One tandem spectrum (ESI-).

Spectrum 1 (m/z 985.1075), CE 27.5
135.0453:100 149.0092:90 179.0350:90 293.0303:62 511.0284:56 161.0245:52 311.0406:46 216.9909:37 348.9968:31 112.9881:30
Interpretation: Not annotated.

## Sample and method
Species named by the depositors: Sagittaria trifolia
Instrument: Q Exactive
Project: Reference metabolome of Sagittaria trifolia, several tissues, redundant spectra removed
